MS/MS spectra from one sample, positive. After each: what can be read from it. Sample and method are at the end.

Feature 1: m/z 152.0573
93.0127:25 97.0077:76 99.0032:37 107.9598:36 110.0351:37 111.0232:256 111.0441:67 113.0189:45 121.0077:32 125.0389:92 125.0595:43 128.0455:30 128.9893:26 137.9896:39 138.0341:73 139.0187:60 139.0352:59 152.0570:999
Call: Best ion formula, uncertain: C5H6N5O+. Elutes at 0.8 min.

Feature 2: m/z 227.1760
100.1121:999[C6H14N+] 101.1154:72 128.9508:63 130.0076:74 146.9614:57 148.0185:105 172.9427:57 186.9571:71 190.9539:66 190.9960:69 204.9690:90 205.0119:150 208.9554:44 209.1651:289[C12H21N2O+] 210.1678:48 214.0126:54 227.1756:448[precursor]
Call: C12H23N2O2+; most likely C12H22N2O2 as [M+H]+. No structure assigned. A better scan would help confirm this. Estimated probability 0.73. Elutes at 0.8 min.

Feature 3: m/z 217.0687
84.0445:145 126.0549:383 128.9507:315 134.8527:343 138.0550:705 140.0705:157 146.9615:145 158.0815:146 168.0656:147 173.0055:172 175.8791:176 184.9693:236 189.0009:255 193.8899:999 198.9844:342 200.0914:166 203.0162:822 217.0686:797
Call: Best ion formula, uncertain: C7H14NaO6+. A better scan would help confirm this. Some main peaks are unassigned, so the spectrum may be mixed. Elutes at 0.8 min.

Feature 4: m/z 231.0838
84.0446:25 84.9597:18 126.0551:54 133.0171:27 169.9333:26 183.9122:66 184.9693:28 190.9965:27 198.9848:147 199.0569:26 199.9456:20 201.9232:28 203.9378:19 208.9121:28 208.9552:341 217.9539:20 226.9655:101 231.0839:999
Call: Likely inorganic or metal-containing ion. A better scan would help confirm this. Estimated probability 0.78. Elutes at 0.9 min.

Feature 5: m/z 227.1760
83.0855:47[C6H11+] 84.0808:59[C5H10N+] 100.1121:999[C6H14N+] 101.1155:94 112.0505:57 125.0707:65[C6H9N2O+] 183.9114:57 201.9216:48 203.9378:44 209.1649:282[C12H21N2O+] 210.0748:49 210.1684:54 227.1757:579[precursor]
Call: C12H23N2O2+; most likely C12H22N2O2 as [M+H]+. No structure assigned. Estimated probability 0.82. Elutes at 0.9 min.
Ranked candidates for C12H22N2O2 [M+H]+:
0.28 1,8-diazacyclotetradecane-2,7-dione, O=C1CCCCC(=O)NCCCCCCN1
0.72 none of these

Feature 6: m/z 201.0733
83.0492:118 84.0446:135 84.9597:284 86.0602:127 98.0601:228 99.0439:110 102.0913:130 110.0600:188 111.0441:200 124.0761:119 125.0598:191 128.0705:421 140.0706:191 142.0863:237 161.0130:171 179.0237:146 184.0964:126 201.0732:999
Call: Best ion formula, uncertain: C7H14NaO5+. This spectrum alone may not be enough to confirm it. Some main peaks are unassigned, so the spectrum may be mixed. Elutes at 0.9 min.

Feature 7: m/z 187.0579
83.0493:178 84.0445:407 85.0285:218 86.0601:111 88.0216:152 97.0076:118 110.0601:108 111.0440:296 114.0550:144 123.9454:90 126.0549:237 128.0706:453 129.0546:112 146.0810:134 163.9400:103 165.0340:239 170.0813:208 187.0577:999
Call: Best ion formula, uncertain: C6H12NaO5+. This spectrum alone may not be enough to confirm it. Some main peaks are unassigned, so the spectrum may be mixed. Elutes at 0.9 min.

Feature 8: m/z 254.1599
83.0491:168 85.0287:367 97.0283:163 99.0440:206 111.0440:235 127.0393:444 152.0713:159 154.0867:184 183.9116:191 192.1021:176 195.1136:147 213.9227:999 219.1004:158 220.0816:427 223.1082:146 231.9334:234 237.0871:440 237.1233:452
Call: Likely inorganic or metal-containing ion. A better scan would help confirm this. Estimated probability 0.76. Elutes at 0.9 min.

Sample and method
Source given for the study: environmental samples
Instrument: Q Exactive
Preparation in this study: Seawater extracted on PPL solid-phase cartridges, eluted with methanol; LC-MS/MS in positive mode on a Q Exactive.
Extract: PPL solid-phase extraction
Method: positive mode
Material: seawater dissolved organic matter
Project: Marine DOM Hawaii K-Bay Survey
Repository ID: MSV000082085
